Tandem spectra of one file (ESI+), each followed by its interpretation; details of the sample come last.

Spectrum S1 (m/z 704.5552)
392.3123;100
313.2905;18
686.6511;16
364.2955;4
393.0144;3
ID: The ion is C39H79NO7P+. This scan alone may not settle the call. Retention time: 60.9 min.

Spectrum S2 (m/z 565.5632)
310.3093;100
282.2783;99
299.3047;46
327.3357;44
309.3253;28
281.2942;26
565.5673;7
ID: [M+H]+ of C36H72N2O2; probably N-[2-(hexadecanoylamino)ethyl]octadecanamide, CCCCCCCCCCCCCCCCCC(=O)NCCNC(=O)CCCCCCCCCCCCCCC or a near isomer. Likely class: Fatty Acyls. Retention time: 61.1 min.
Assigned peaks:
281.2942 C18H37N2+
282.2783 C18H36NO+
299.3047 C18H39N2O+
309.3253 C20H41N2+
310.3093 C20H40NO+
327.3357 C20H43N2O+
565.5673 C36H73N2O2+ precursor
Candidates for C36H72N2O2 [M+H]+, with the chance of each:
N-[2-(hexadecanoylamino)ethyl]octadecanamide, CCCCCCCCCCCCCCCCCC(=O)NCCNC(=O)CCCCCCCCCCCCCCC: 73%
other: 27%

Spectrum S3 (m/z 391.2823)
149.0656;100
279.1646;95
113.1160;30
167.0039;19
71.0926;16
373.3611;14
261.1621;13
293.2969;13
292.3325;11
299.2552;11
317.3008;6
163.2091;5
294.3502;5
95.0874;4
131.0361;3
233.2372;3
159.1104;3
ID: Tentative composition C24H39O4+. Some main peaks are unassigned, so the spectrum may be mixed. Retention time: 60.6 min.

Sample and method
Organism: Homo sapiens
Acquired on: LTQ Orbitrap Velos
This injection: method: lipidomics, positive mode, HSS T3 column, LTQ Orbitrap Velos; time: 48 h; material: primary human microvascular endothelial cells; treatment: mock infection; extract: MPLEx chloroform phase (lipids)
Dataset: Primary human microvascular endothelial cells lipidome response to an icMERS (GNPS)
Keywords: omics, lipidomics, MERS-CoV
MassIVE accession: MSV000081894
